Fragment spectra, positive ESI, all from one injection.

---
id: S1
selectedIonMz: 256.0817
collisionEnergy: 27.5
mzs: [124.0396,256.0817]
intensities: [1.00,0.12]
ion: ["C6H6NO2+","precursor"]
Interpretation: Likely formula C11H13NO6 ([M+H]+, ion C11H14NO6+). Confidence 0.79.
Possible structures for C11H13NO6 [M+H]+ (probability): ribosylnicotinic acid, O=C([O-])c1ccc[n+](C2OC(CO)C(O)C2O)c1 21%; O=C(OC1OC(CO)C(O)C1O)c1cccnc1 11%; O=C(OC1OC(CO)C(O)C1O)c1ccccn1 6%; O=C(OC1OC(CO)C(O)C1O)c1ccncc1 4%; none of these 58%

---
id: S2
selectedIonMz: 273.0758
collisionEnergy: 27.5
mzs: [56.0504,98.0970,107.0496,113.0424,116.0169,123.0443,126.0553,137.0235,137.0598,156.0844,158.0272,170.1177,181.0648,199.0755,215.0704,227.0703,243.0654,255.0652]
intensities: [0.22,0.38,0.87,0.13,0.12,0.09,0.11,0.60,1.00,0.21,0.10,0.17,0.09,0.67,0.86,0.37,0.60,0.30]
ion: [null,null,"C7H7O+",null,null,"C7H7O2+",null,"C7H5O3+","C8H9O2+",null,null,null,"C13H9O+ loss of C2H4O4","C13H11O2+ loss of C2H2O3","C13H11O3+ loss of C2H2O2","C14H11O3+ loss of CH2O2","C14H11O4+ loss of CH2O","C15H11O4+ loss of H2O"]
Interpretation: Likely formula C15H12O5 ([M+H]+, ion C15H13O5+). Confidence 0.87.
Possible structures for C15H12O5 [M+H]+ (probability): Garbanzol, O=C1c2ccc(O)cc2OC(c2ccc(O)cc2)C1O 47%; 2,7,4'-trihydroxyisoflavanone, O=C1c2ccc(O)cc2OC(O)C1c1ccc(O)cc1 10%; leptosphaerin D, Cc1cc(O)c2c(c1O)COc1cccc(O)c1C2=O 5%; none of these 38%

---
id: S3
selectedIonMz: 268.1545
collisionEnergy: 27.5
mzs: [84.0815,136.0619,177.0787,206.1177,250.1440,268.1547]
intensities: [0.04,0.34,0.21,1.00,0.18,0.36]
ion: ["C5H10N+",null,"C10H11NO2+•","C12H16NO2+ loss of C2H6O2","C14H20NO3+ loss of H2O","precursor"]
Interpretation: Best ion formula, uncertain: C14H22NO4+. Confidence 0.67.

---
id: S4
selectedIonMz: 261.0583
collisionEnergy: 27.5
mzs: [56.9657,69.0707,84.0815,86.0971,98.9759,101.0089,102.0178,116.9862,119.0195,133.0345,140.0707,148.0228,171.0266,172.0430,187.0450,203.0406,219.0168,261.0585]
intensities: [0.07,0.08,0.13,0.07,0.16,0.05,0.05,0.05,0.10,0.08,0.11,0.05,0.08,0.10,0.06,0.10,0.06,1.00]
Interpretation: Small ions: 140.0707 C7H10NO2+. No confident formula. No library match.

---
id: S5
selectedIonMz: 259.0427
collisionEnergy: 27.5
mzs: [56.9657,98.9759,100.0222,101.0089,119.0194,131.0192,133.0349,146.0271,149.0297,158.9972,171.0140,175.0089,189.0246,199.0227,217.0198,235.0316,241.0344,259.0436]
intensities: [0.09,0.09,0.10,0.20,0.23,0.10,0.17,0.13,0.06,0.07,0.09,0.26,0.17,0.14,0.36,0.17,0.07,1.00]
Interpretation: Neutral losses: C2H4O2 to 199.0227. No confident formula. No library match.

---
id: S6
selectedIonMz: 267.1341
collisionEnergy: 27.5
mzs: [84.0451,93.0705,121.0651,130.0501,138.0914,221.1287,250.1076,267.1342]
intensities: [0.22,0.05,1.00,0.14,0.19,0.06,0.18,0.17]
ion: ["C4H6NO+","C7H9+","C8H9O+","C5H8NO3+","C8H12NO+","C12H17N2O2+ loss of CH2O2","C13H16NO4+ loss of NH3","precursor"]
Interpretation: Likely gamma-glutamyltyramine, NC(CCC(=O)NCCc1ccc(O)cc1)C(=O)O (C13H18N2O4, [M+H]+). Likely class: Carboxylic acids and derivatives. Confidence 0.72.
Possible structures for C13H18N2O4 [M+H]+ (probability): gamma-glutamyltyramine, NC(CCC(=O)NCCc1ccc(O)cc1)C(=O)O 72%; NC(=O)CCC(NCCc1ccc(O)cc1)C(=O)O 3%; none of these 25%

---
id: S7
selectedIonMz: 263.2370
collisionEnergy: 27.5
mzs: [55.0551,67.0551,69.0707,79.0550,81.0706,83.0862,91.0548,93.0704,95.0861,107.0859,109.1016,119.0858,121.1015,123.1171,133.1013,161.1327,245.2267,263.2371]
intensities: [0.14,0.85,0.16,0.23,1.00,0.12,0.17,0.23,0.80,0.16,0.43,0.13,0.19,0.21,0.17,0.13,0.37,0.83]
ion: ["C4H7+","C5H7+","C5H9+","C6H7+","C6H9+","C6H11+","C7H7+","C7H9+","C7H11+","C8H11+","C8H13+","C9H11+","C9H13+","C9H15+","C10H13+","C12H17+","C18H29+ loss of H2O","precursor"]
Interpretation: Composition C18H31O+; not identified further. Likely class: Fatty Acyls. Confidence 1.00.

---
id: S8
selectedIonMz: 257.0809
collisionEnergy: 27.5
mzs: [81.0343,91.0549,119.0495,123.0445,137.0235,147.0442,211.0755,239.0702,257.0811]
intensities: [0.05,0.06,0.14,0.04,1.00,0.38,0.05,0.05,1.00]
ion: ["C5H5O+","C7H7+","C8H7O+","C7H7O2+","C7H5O3+","C9H7O2+","C14H11O2+ loss of CH2O2","C15H11O3+ loss of H2O","precursor"]
Interpretation: Likely isoliquiritigenin, O=C(C=Cc1ccc(O)cc1)c1ccc(O)cc1O or a close isomer (C15H12O4, [M+H]+). Likely class: Linear 1,3-diarylpropanoids. Confidence 0.87.
Possible structures for C15H12O4 [M+H]+ (probability): isoliquiritigenin, O=C(C=Cc1ccc(O)cc1)c1ccc(O)cc1O 42%; Liquiritigenin, O=C1CC(c2ccc(O)cc2)Oc2cc(O)ccc21 12%; none of these 46%

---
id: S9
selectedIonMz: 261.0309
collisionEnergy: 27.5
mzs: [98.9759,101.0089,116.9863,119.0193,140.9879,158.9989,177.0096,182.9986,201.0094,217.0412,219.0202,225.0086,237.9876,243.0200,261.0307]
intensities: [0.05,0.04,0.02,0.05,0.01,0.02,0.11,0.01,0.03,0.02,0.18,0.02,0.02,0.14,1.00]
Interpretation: Neutral losses: H2O to 243.0200, C2H2O to 219.0202, CO2 to 217.0412, C2H4O2 to 201.0094. No confident formula. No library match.

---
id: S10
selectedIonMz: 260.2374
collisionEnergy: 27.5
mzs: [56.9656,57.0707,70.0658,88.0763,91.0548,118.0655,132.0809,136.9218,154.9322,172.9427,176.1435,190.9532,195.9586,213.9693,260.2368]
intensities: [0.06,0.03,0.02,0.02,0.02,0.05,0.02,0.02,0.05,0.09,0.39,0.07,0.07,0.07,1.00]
ion: [null,"C4H9+","C4H8N+",null,"C7H7+","C8H8N+","C9H10N+",null,null,null,"C12H18N+ loss of C6H12",null,null,null,"precursor"]
Interpretation: Likely formula C18H29N ([M+H]+, ion C18H30N+). Confidence 0.76.

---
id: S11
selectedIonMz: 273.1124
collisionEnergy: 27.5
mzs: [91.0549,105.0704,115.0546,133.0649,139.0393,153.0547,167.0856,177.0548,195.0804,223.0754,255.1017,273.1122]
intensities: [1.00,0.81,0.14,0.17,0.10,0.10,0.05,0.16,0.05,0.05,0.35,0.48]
ion: ["C7H7+","C8H9+","C9H7+","C9H9O+","C7H7O3+","C8H9O3+","C13H11+","C10H9O3+ loss of C6H8O","C14H11O+ loss of C2H6O3","C15H11O2+ loss of CH6O2","C16H15O3+ loss of H2O","precursor"]
Interpretation: Likely formula C16H16O4 ([M+H]+, ion C16H17O4+). Likely class: Linear 1,3-diarylpropanoids. Confidence 0.96.
Possible structures for C16H16O4 [M+H]+ (probability): 2',6'-dihydroxy-4'-methoxydihydrochalcone, COc1cc(O)c(C(=O)CCc2ccccc2)c(O)c1 30%; none of these 70%

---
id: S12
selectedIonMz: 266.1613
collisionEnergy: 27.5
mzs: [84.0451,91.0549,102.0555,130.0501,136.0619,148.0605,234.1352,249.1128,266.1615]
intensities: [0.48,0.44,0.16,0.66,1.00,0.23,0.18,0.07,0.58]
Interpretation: Neutral losses: CH4O to 234.1352. Small ions: 136.0619 C5H6N5+, 102.0555 C4H8NO2+. Commonly read as 136.0619 (protonated adenine), though other structures fit. No confident formula. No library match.

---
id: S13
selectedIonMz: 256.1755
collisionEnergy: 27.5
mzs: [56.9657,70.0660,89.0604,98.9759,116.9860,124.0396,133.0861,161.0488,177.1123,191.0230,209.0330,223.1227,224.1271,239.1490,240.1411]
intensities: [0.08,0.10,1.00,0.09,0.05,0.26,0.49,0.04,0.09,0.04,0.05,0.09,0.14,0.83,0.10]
ion: [null,null,"C4H9O2+",null,null,null,"C6H13O3+",null,"C8H17O4+ loss of C2H9NO2",null,null,null,null,"C10H23O6+ loss of NH3",null]
Interpretation: Likely pentaethylene glycol, OCCOCCOCCOCCOCCO (C10H22O6, [M+NH4]+). Likely class: Organooxygen compounds. Confidence 0.86.
Possible structures for C10H22O6 [M+NH4]+ (probability): pentaethylene glycol, OCCOCCOCCOCCOCCO 86%; none of these 14%

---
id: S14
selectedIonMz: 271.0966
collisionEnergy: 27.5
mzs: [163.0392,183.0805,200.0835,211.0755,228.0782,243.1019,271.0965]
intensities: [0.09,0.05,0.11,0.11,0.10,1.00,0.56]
ion: ["C9H7O3+","C13H11O+ loss of C3H4O3","C13H12O2+•","C14H11O2+ loss of C2H4O2",null,"C15H15O3+ loss of CO","precursor"]
Interpretation: [M+H-H2O]+ of C16H16O5; a weak lead is COc1ccc(C(O)C(=O)c2ccc(OC)cc2O)cc1 or something close to it. Likely class: Stilbenes. Confidence 0.50.
Possible structures for C16H16O5 [M+H-H2O]+ (probability): COc1ccc(C(O)C(=O)c2ccc(OC)cc2O)cc1 32%; none of these 68%

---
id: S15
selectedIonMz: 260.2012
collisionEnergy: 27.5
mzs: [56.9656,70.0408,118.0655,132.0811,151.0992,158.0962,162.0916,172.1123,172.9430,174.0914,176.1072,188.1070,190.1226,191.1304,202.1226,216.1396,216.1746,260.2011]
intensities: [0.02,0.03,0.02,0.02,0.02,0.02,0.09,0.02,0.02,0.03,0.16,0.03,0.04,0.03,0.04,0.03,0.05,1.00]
ion: [null,null,"C8H8N+","C9H10N+",null,"C11H12N+","C10H12NO+ loss of C7H14","C12H14N+ loss of C5H12O",null,"C11H12NO+ loss of C6H14","C11H14NO+ loss of C6H12","C12H14NO+ loss of C5H12","C12H16NO+ loss of C5H10","C12H17NO+•","C13H16NO+ loss of C4H10",null,"C15H22N+ loss of C2H4O","precursor"]
Interpretation: Best ion formula, uncertain: C17H26NO+. Confidence 0.82.

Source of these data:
Species named by the depositors: Erythrina variegata
Mass spectrometer: Q Exactive
Dataset: Reference metabolome of Erythrina variegata, several tissues, redundant spectra removed
